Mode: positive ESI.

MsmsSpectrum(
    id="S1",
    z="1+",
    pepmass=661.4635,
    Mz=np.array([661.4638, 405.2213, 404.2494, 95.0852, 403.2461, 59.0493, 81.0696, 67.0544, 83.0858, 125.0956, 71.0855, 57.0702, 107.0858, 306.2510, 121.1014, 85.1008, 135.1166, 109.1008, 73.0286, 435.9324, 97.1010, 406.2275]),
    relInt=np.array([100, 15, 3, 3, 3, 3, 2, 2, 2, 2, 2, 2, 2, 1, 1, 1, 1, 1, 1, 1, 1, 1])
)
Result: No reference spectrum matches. Formula: undetermined. Small ions: 135.1166 C10H15+, 121.1014 C9H13+, 109.1008 C8H13+, 107.0858 C8H11+, 97.1010 C7H13+, 95.0852 C7H11+, 85.1008 C6H13+, 83.0858 C6H11+, 81.0696 C6H9+, 73.0286 C3H5O2+, 71.0855 C5H11+, 67.0544 C5H7+, 59.0493 C3H7O+, 57.0702 C4H9+. RT 9.5 min.

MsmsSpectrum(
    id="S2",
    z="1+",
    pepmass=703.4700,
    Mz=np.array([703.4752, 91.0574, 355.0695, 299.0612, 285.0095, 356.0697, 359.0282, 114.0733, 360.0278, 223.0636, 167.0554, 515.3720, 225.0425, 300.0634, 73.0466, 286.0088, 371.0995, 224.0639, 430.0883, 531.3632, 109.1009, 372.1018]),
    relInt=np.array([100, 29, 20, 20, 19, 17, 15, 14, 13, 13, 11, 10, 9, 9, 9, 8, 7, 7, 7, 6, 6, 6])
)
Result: Likely siloxane background ion. A better scan would help confirm this. RT 9.5 min.

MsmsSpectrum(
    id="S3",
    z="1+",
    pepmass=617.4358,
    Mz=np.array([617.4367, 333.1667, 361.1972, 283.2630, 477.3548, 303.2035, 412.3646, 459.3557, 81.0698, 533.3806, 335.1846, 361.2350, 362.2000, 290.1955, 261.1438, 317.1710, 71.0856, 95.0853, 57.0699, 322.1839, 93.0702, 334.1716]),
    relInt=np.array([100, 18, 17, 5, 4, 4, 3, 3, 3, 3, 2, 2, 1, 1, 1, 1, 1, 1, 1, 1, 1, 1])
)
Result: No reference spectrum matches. Formula: undetermined. Small ions: 95.0853 C7H11+, 93.0702 C7H9+, 81.0698 C6H9+, 71.0856 C5H11+, 57.0699 C4H9+. RT 9.5 min.

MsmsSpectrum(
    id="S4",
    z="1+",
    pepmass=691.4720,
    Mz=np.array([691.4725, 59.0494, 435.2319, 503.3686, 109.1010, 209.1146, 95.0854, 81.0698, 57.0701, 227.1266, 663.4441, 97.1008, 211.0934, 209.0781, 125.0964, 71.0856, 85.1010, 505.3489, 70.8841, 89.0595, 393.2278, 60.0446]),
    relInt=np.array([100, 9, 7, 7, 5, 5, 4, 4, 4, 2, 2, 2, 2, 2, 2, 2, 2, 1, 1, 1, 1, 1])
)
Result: Ion formula probably C38H68NaO9+. RT 9.5 min.
Annotated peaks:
- m/z 57.0701 C4H9+
- m/z 59.0494 C3H7O+
- m/z 71.0856 C5H11+
- m/z 81.0698 C6H9+
- m/z 85.1010 C6H13+
- m/z 95.0854 C7H11+
- m/z 97.1008 C7H13+
- m/z 109.1010 C8H13+
- m/z 209.0781 C9H14NaO4+
- m/z 209.1146 C10H18NaO3+
- m/z 211.0934 C9H16NaO4+
- m/z 227.1266 C12H19O4+
- m/z 393.2278 C22H33O6+
- m/z 503.3686 C29H52NaO5+
- m/z 505.3489 C28H50NaO6+
- m/z 663.4441 C36H64NaO9+ (C2H4 lost)
- m/z 691.4725 C38H68NaO9+ (precursor)

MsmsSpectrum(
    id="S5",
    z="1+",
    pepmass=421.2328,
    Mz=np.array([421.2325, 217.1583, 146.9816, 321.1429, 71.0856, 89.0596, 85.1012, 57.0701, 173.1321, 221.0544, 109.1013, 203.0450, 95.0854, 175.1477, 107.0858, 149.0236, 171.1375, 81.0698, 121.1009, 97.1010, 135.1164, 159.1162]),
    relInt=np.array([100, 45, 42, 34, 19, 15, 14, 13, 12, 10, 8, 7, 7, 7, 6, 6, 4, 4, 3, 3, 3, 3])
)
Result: Tentatively Tri(butoxyethyl)phosphate, CCCCOCCOP(=O)(OCCOCCCC)OCCOCCCC (C18H39O7P, [M+Na]+). Likely class: Organic phosphoric acids and derivatives. RT 9.5 min.
Annotated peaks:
- m/z 57.0701 C4H9+
- m/z 71.0856 C5H11+
- m/z 81.0698 C6H9+
- m/z 85.1012 C6H13+
- m/z 89.0596 C4H9O2+
- m/z 95.0854 C7H11+
- m/z 97.1010 C7H13+
- m/z 107.0858 C8H11+
- m/z 109.1013 C8H13+
- m/z 121.1009 C9H13+
- m/z 135.1164 C10H15+
- m/z 146.9816 C2H5NaO4P+
- m/z 159.1162 C12H15+
- m/z 171.1375 C10H19O2+
- m/z 173.1321 C13H17+
- m/z 175.1477 C13H19+
- m/z 203.0450 C6H13NaO4P+
- m/z 217.1583 C15H21O+
- m/z 221.0544 C6H15NaO5P+
- m/z 321.1429 C12H27NaO6P+
- m/z 421.2325 C18H39NaO7P+ (precursor)
Structure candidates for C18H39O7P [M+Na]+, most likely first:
- Tri(butoxyethyl)phosphate, CCCCOCCOP(=O)(OCCOCCCC)OCCOCCCC 0.62
- something else 0.38

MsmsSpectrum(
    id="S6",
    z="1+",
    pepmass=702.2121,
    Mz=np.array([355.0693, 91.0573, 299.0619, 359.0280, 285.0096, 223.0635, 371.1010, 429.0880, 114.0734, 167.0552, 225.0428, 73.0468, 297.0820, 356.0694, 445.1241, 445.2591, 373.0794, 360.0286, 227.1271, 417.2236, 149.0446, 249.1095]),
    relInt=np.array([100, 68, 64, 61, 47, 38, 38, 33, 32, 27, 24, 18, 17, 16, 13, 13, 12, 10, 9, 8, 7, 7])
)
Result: Likely siloxane background ion. RT 9.6 min.

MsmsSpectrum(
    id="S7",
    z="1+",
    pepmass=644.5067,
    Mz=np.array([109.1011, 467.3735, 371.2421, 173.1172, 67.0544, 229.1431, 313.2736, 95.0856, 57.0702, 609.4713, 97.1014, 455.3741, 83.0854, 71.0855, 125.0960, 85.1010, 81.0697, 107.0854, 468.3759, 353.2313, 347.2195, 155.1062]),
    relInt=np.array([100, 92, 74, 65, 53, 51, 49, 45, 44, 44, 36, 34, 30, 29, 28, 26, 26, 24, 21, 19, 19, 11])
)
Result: Ion formula probably C36H70NO8+. RT 9.6 min.
Annotated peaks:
- m/z 57.0702 C4H9+
- m/z 67.0544 C5H7+
- m/z 71.0855 C5H11+
- m/z 81.0697 C6H9+
- m/z 83.0854 C6H11+
- m/z 85.1010 C6H13+
- m/z 95.0856 C7H11+
- m/z 97.1014 C7H13+
- m/z 107.0854 C8H11+
- m/z 109.1011 C8H13+
- m/z 155.1062 C9H15O2+
- m/z 173.1172 C9H17O3+
- m/z 229.1431 C12H21O4+
- m/z 313.2736 C19H37O3+
- m/z 353.2313 C20H33O5+
- m/z 371.2421 C20H35O6+
- m/z 455.3741 C27H51O5+
- m/z 467.3735 C28H51O5+
- m/z 609.4713 C36H65O7+ (H2O + NH3 lost)

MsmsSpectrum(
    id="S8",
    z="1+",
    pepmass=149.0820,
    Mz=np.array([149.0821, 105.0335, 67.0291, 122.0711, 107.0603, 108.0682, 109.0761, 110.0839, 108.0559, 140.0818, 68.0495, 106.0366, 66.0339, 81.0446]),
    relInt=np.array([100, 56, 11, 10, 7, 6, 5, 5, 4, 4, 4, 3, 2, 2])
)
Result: Likely formula C7H8N4 ([M+H]+, ion C7H9N4+). RT 9.6 min.

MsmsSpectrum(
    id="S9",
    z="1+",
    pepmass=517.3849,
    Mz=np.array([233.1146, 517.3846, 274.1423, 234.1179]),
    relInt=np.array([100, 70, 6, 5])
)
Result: Likely formula C30H54O5 ([M+Na]+, ion C30H54NaO5+). RT 9.7 min.
Annotated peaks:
- m/z 233.1146 C12H18NaO3+
- m/z 517.3846 C30H54NaO5+ (precursor)

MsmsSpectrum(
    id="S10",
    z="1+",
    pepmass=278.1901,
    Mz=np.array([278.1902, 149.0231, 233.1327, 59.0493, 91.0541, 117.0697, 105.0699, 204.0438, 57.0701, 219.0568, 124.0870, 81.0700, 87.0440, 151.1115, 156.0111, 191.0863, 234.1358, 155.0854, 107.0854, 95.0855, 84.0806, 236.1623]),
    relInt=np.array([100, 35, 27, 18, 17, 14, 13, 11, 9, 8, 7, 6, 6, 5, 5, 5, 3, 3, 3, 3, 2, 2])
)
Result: Composition C20H24N+; not identified further. RT 9.7 min.

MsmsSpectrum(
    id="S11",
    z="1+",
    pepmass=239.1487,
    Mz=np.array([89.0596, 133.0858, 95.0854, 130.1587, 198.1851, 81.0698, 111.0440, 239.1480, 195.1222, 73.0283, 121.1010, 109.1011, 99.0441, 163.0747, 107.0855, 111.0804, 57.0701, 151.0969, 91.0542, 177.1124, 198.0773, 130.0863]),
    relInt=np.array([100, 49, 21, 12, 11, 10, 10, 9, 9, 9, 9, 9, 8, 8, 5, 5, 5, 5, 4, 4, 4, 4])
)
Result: Likely pentaethylene glycol, OCCOCCOCCOCCOCCO or a close isomer (C10H22O6, [M+H]+). Likely class: Organooxygen compounds. RT 9.7 min.
Annotated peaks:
- m/z 57.0701 C4H9+
- m/z 73.0283 C3H5O2+
- m/z 81.0698 C6H9+
- m/z 89.0596 C4H9O2+
- m/z 91.0542 C7H7+
- m/z 95.0854 C7H11+
- m/z 99.0441 C5H7O2+
- m/z 107.0855 C8H11+
- m/z 109.1011 C8H13+
- m/z 111.0440 C6H7O2+
- m/z 111.0804 C7H11O+
- m/z 121.1010 C9H13+
- m/z 133.0858 C6H13O3+
- m/z 151.0969 C6H15O4+ (C4H8O2 lost)
- m/z 177.1124 C8H17O4+ (C2H6O2 lost)
- m/z 195.1222 C8H19O5+ (C2H4O lost)
- m/z 239.1480 C10H23O6+ (precursor)
Structure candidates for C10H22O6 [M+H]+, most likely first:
- pentaethylene glycol, OCCOCCOCCOCCOCCO 0.41
- something else 0.59

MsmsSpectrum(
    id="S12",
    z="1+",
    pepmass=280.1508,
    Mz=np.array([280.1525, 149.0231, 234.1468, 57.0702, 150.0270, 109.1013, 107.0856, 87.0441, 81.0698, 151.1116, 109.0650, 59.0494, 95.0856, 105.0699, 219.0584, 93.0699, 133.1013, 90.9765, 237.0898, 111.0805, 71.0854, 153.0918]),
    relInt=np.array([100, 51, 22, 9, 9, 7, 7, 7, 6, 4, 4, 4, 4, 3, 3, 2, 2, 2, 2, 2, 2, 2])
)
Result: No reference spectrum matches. Formula: undetermined. Small ions: 151.1116 C10H15O+, 109.1013 C8H13+, 109.0650 C7H9O+, 107.0856 C8H11+, 95.0856 C7H11+, 87.0441 C4H7O2+, 81.0698 C6H9+, 59.0494 C3H7O+, 57.0702 C4H9+. RT 9.7 min.

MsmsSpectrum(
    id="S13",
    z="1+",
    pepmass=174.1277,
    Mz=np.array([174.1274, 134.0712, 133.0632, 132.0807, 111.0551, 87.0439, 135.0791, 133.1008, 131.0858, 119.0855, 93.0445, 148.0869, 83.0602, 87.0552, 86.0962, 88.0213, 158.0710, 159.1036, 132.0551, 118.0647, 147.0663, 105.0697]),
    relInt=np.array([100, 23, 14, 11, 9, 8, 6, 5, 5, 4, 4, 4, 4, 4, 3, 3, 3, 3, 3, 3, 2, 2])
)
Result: Ion formula probably C12H16N+. RT 9.7 min.

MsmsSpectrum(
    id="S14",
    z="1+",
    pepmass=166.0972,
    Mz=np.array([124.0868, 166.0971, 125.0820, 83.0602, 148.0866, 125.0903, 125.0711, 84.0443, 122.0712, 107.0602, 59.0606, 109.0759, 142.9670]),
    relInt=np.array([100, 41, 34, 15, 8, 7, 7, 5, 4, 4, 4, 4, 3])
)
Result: Likely formula C8H11N3O ([M+H]+, ion C8H12N3O+). RT 9.8 min.
Annotated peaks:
- m/z 83.0602 C4H7N2+ (C4H5NO lost)
- m/z 84.0443 C4H6NO+ (C4H6N2 lost)
- m/z 107.0602 C6H7N2+ (C2H5NO lost)
- m/z 122.0712 C6H8N3+ (C2H4O lost)
- m/z 124.0868 C6H10N3+ (C2H2O lost)
- m/z 125.0711 C6H9N2O+ (C2H3N lost)
- m/z 148.0866 C8H10N3+ (H2O lost)
- m/z 166.0971 C8H12N3O+ (precursor)
Structure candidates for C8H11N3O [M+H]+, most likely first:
- N-(2,5-dimethylpyrimidin-4-yl)acetamide, CC(=O)Nc1nc(C)ncc1C (in silico) 0.09
- CC(=O)Nc1cnc(C)nc1C (in silico) 0.04
- CC(=O)Nc1nc(C)cnc1C (in silico) 0.04
- something else 0.83

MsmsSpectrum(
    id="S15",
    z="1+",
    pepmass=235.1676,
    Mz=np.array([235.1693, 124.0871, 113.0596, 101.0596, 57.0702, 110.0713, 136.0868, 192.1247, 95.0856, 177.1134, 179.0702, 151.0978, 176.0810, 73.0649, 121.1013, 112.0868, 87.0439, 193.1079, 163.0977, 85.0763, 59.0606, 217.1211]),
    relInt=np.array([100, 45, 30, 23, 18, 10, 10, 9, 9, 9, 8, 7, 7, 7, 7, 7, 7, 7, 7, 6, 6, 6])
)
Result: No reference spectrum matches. Formula: undetermined. Small ions: 163.0977 C8H11N4+, 151.0978 C7H11N4+, 136.0868 C7H10N3+, 124.0871 C6H10N3+, 121.1013 C9H13+, 113.0596 C6H9O2+, 112.0868 C5H10N3+, 110.0713 C5H8N3+, 101.0596 C5H9O2+, 95.0856 C7H11+, 87.0439 C4H7O2+, 85.0763 C4H9N2+, 73.0649 C4H9O+, 59.0606 C2H7N2+, 57.0702 C4H9+. RT 9.8 min.

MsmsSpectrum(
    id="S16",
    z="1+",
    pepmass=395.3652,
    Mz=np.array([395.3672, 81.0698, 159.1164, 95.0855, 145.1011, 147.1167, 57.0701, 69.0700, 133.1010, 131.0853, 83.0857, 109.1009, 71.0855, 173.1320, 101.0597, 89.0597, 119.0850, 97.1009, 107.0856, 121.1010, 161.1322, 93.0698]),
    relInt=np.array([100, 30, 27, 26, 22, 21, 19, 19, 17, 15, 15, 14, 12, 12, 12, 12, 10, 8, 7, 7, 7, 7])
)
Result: Likely formula C29H50O2 ([M+H-2H2O]+, ion C29H47+). Likely class: Steroids and steroid derivatives. RT 9.8 min.
Annotated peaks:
- m/z 57.0701 C4H9+
- m/z 69.0700 C5H9+
- m/z 71.0855 C5H11+
- m/z 81.0698 C6H9+
- m/z 83.0857 C6H11+
- m/z 93.0698 C7H9+
- m/z 95.0855 C7H11+
- m/z 97.1009 C7H13+
- m/z 107.0856 C8H11+
- m/z 109.1009 C8H13+
- m/z 119.0850 C9H11+
- m/z 121.1010 C9H13+
- m/z 131.0853 C10H11+
- m/z 133.1010 C10H13+
- m/z 145.1011 C11H13+
- m/z 147.1167 C11H15+
- m/z 159.1164 C12H15+
- m/z 161.1322 C12H17+
- m/z 173.1320 C13H17+
- m/z 395.3672 C29H47+ (precursor)

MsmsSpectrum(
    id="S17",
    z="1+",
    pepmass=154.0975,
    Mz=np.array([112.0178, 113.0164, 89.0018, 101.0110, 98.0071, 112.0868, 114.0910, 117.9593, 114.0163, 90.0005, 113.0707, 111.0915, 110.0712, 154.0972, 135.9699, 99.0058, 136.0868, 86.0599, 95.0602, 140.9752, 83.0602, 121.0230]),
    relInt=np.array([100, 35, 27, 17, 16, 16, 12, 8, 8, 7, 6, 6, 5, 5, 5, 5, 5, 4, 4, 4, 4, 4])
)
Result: Likely formula C7H11N3O ([M+H]+, ion C7H12N3O+). Much of the strong signal is not assigned to this ion. RT 9.8 min.

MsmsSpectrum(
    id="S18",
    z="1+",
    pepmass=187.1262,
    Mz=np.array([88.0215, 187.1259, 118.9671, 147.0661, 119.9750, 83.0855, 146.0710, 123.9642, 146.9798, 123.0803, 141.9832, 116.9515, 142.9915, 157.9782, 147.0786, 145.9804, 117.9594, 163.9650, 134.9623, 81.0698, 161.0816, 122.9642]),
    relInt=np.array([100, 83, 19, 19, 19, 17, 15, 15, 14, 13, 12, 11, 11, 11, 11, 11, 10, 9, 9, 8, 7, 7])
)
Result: Ion formula probably C9H19N2S+. The call may need more than this one scan. RT 9.8 min.

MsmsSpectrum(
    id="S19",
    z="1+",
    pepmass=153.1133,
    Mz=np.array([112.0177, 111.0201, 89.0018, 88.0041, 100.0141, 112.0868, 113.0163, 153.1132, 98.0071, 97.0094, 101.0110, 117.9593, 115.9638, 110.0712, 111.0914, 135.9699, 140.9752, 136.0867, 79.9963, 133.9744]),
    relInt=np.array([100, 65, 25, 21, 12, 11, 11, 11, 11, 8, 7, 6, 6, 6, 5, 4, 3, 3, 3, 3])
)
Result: Composition C7H13N4+; not identified further. A better scan would help confirm this. Much of the strong signal is not assigned to this ion. RT 9.8 min.

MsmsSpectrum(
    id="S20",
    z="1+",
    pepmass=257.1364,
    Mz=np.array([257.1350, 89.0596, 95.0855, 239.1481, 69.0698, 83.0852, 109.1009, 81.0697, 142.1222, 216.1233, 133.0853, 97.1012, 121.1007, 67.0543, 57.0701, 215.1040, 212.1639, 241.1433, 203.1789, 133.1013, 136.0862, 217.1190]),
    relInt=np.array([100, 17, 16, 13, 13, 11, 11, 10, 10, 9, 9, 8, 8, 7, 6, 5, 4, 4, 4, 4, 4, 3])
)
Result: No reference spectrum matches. Formula: undetermined. Small ions: 136.0862 C7H10N3+, 133.1013 C10H13+, 121.1007 C9H13+, 109.1009 C8H13+, 97.1012 C7H13+, 95.0855 C7H11+, 89.0596 C4H9O2+, 83.0852 C6H11+, 81.0697 C6H9+, 69.0698 C5H9+, 67.0543 C5H7+, 57.0701 C4H9+. RT 9.9 min.

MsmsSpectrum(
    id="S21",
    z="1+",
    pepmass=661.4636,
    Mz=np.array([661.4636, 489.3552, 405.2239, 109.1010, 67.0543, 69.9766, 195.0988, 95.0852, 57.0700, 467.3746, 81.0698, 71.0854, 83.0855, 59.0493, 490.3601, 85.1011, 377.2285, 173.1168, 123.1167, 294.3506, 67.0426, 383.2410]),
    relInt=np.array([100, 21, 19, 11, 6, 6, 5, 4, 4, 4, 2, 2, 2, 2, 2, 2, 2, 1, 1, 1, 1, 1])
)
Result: Ion formula probably C37H66NaO8+. RT 9.9 min.
Annotated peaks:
- m/z 57.0700 C4H9+
- m/z 59.0493 C3H7O+
- m/z 67.0543 C5H7+
- m/z 71.0854 C5H11+
- m/z 81.0698 C6H9+
- m/z 83.0855 C6H11+
- m/z 85.1011 C6H13+
- m/z 95.0852 C7H11+
- m/z 109.1010 C8H13+
- m/z 123.1167 C9H15+
- m/z 173.1168 C9H17O3+
- m/z 195.0988 C9H16NaO3+
- m/z 377.2285 C20H34NaO5+
- m/z 405.2239 C21H34NaO6+
- m/z 661.4636 C37H66NaO8+ (precursor)

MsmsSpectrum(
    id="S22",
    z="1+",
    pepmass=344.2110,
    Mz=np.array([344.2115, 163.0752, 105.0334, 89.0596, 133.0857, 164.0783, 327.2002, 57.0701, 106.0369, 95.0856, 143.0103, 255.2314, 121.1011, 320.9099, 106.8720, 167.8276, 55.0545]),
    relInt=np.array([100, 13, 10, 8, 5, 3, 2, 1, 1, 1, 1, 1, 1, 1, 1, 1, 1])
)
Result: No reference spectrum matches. Formula: undetermined. Small ions: 133.0857 C6H13O3+, 121.1011 C9H13+, 95.0856 C7H11+, 89.0596 C4H9O2+, 57.0701 C4H9+. RT 9.9 min.

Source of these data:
Acquired on: Q Exactive
Study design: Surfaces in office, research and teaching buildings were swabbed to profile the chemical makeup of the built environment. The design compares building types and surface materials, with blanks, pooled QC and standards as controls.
Run type: blank
Method: C18 positive ESI Q Exactive Plus
Dataset: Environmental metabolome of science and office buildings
